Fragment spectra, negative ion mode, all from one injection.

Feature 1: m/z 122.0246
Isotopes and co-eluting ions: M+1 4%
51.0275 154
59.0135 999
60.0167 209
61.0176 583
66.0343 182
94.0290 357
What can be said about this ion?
Likely formula C6H5NO2 ([M-H]-, ion C6H4NO2-). RT 598 s. CE 35.

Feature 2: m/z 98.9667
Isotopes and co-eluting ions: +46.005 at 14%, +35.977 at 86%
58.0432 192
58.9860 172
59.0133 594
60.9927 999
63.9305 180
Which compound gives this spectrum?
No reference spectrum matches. No formula scored well. Losses from the precursor: H2O + NH3 to 63.9305. RT 598 s. CE 35.

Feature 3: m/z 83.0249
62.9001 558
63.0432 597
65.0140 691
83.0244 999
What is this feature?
Best ion formula, uncertain: C3H3N2O-. This scan alone may not settle the call. RT 598 s. CE 35.

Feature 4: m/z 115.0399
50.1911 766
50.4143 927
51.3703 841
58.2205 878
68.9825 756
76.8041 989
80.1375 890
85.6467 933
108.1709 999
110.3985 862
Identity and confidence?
Best ion formula, uncertain: C5H7O3-. This scan alone may not settle the call. Some main peaks are unassigned, so the spectrum may be mixed. The spectrum may be mixed. RT 600 s. CE 35.

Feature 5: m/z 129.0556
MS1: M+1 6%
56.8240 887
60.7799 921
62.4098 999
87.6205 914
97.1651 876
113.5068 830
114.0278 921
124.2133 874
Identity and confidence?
Best ion formula, uncertain: C6H9O3-. This scan alone may not settle the call. Some main peaks are unassigned, so the spectrum may be mixed. RT 600 s. CE 35.

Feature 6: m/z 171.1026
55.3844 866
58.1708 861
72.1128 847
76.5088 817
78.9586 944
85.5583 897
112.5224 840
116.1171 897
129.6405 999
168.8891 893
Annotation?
Best ion formula, uncertain: C9H15O3-. Some main peaks are unassigned, so the spectrum may be mixed. The spectrum may be mixed. RT 600 s. CE 35.

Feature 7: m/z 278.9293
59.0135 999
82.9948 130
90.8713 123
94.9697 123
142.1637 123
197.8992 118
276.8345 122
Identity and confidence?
Likely salt cluster ion: C4H6O8ClNaK-. This scan alone may not settle the call. RT 600 s. CE 35.

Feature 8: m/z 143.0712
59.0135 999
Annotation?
Likely formula C7H12O3 ([M-H]-, ion C7H11O3-). The spectrum may be mixed. RT 600 s. CE 35.
Peak formulas, by exact mass: 59.0135 C2H3O2- loss of C5H8O

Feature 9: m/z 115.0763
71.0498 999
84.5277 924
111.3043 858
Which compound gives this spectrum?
The ion is C6H11O2-. This scan alone may not settle the call. The spectrum may be mixed. RT 601 s. CE 35.

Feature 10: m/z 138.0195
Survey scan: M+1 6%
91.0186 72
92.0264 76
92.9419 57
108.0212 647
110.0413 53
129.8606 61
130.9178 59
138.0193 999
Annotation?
The ion is C6H4NO3-. RT 602 s. CE 35.

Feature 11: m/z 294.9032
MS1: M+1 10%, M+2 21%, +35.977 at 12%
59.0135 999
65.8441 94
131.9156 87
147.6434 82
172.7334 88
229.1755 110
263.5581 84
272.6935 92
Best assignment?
Likely salt cluster ion: C4H6O8ClK2-. This scan alone may not settle the call. RT 603 s. CE 35.

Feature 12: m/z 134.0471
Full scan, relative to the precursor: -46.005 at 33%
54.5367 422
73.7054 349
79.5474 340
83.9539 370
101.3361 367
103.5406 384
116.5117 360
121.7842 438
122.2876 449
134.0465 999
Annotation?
Best ion formula, uncertain: C5H4N5-. This scan alone may not settle the call. Some main peaks are unassigned, so the spectrum may be mixed. RT 603 s. CE 35.

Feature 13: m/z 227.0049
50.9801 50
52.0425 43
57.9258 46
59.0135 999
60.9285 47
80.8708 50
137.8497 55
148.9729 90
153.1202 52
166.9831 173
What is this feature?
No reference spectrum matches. No formula scored well. The spectrum may be mixed. RT 604 s. CE 35.

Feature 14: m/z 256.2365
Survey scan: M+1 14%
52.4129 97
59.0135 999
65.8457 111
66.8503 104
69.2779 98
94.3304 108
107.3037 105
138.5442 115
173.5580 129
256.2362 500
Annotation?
Likely formula C16H32O2 ([M-H]-, ion C16H31O2-). What was isolated is the M+1 isotope of that ion. RT 605 s. CE 35.

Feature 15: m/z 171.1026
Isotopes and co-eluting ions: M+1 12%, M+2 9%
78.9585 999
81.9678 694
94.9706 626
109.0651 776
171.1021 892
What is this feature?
Best ion formula, uncertain: C9H15O3-. Some main peaks are unassigned, so the spectrum may be mixed. RT 605 s. CE 35.

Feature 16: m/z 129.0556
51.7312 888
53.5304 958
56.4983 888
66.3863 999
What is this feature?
Best ion formula, uncertain: C6H9O3-. This scan alone may not settle the call. Some main peaks are unassigned, so the spectrum may be mixed. RT 605 s. CE 35.

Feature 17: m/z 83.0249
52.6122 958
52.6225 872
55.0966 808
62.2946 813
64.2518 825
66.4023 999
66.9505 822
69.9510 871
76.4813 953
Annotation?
Best ion formula, uncertain: C3H3N2O-. This scan alone may not settle the call. Some main peaks are unassigned, so the spectrum may be mixed. RT 605 s. CE 35.

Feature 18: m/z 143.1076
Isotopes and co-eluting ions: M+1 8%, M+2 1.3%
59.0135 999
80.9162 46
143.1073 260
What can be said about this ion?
Likely formula C8H16O2 ([M-H]-, ion C8H15O2-). This scan alone may not settle the call. RT 606 s. CE 35.
Peak formulas, by exact mass: 59.0135 C2H3O2- loss of C6H12; 143.1073 C8H15O2- (precursor)
Ranked candidates for C8H16O2 [M-H]-: 22% Hexyl acetate, CCCCCCOC(C)=O; 78% none of these

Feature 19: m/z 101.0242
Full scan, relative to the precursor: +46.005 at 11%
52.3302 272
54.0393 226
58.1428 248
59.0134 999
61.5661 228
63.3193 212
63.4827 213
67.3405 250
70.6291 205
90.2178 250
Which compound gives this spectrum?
The ion is C4H5O3-. This scan alone may not settle the call. Some main peaks are unassigned, so the spectrum may be mixed. RT 607 s. CE 35.

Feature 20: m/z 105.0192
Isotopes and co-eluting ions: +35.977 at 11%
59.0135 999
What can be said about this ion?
Best ion formula, uncertain: C3H5O4-. RT 607 s. CE 35.
Peak formulas, by exact mass: 59.0135 C2H3O2- loss of CH2O2

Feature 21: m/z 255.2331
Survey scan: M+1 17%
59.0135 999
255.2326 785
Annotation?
Likely formula C16H32O2 ([M-H]-, ion C16H31O2-). RT 608 s. CE 35.
Peak formulas, by exact mass: 59.0135 C2H3O2- loss of C14H28; 255.2326 C16H31O2- (precursor)
Ranked candidates for C16H32O2 [M-H]-: 35% Palmitic acid, CCCCCCCCCCCCCCCC(=O)O; 11% Tetradecyl acetate, CCCCCCCCCCCCCCOC(C)=O; 54% none of these

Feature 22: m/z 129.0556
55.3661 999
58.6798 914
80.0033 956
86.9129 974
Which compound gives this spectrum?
The ion is C6H9O3-. This scan alone may not settle the call. Some main peaks are unassigned, so the spectrum may be mixed. RT 610 s. CE 35.

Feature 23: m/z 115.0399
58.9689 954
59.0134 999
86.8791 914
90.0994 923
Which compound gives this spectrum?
The ion is C5H7O3-. This scan alone may not settle the call. Some main peaks are unassigned, so the spectrum may be mixed. The spectrum may be mixed. RT 610 s. CE 35.

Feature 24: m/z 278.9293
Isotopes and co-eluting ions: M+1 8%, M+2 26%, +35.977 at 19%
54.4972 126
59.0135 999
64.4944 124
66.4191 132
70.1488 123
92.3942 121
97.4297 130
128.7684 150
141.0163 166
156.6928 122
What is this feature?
Likely salt cluster ion: C4H6O8ClNaK-. This scan alone may not settle the call. RT 611 s. CE 35.

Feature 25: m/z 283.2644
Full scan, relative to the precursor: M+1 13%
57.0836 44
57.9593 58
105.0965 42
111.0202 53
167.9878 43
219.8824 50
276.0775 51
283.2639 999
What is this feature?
Best ion formula, uncertain: C18H35O2-. RT 612 s. CE 35.

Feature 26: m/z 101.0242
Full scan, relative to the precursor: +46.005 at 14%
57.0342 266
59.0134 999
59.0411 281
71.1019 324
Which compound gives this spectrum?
Best ion formula, uncertain: C4H5O3-. RT 612 s. CE 35.
Peak formulas, by exact mass: 57.0342 C3H5O- loss of CO2; 59.0134 C2H3O2- loss of C2H2O

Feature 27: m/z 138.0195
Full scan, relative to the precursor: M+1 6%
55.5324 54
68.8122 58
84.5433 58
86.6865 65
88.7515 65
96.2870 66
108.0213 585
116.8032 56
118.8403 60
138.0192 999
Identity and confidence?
The ion is C6H4NO3-. This scan alone may not settle the call. RT 613 s. CE 35.

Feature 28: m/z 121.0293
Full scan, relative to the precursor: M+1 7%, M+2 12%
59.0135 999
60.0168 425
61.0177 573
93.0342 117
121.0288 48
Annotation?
Likely formula C7H6O2 ([M-H]-, ion C7H5O2-). RT 614 s. CE 35.

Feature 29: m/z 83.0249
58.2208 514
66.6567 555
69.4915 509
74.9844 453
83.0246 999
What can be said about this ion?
Best ion formula, uncertain: C3H3N2O-. This scan alone may not settle the call. Some main peaks are unassigned, so the spectrum may be mixed. RT 614 s. CE 35.

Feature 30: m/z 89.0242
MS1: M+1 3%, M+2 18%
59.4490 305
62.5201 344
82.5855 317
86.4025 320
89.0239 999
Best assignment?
Best ion formula, uncertain: C3H5O3-. Possibly formed in the source. Some main peaks are unassigned, so the spectrum may be mixed. RT 615 s. CE 35.

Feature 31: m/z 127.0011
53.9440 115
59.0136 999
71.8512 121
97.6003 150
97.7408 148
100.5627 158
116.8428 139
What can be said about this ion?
[M+Na-2H]- of C3H6O4; best candidate, uncertain: Glyceric acid, O=C(O)C(O)CO. Another ion of the same compound would help confirm this. RT 615 s. CE 35.
Peak formulas, by exact mass: 59.0136 C2H3O2- loss of CHNaO2

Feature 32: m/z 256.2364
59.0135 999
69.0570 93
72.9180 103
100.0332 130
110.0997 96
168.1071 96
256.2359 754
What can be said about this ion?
Likely formula C16H32O2 ([M-H]-, ion C16H31O2-). What was isolated is the M+1 isotope of that ion. RT 615 s. CE 35.

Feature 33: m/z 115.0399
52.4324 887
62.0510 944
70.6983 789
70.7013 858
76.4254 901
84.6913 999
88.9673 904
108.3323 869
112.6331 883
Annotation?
Best ion formula, uncertain: C5H7O3-. This scan alone may not settle the call. Some main peaks are unassigned, so the spectrum may be mixed. The spectrum may be mixed. RT 616 s. CE 35.

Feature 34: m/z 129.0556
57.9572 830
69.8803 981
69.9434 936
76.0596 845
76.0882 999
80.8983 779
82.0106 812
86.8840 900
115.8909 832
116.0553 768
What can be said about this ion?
Best ion formula, uncertain: C6H9O3-. This scan alone may not settle the call. Some main peaks are unassigned, so the spectrum may be mixed. RT 616 s. CE 35.

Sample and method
Species: Vibrio cholerae
Mass spectrometer: Thermo Fusion Orbitrap
Sample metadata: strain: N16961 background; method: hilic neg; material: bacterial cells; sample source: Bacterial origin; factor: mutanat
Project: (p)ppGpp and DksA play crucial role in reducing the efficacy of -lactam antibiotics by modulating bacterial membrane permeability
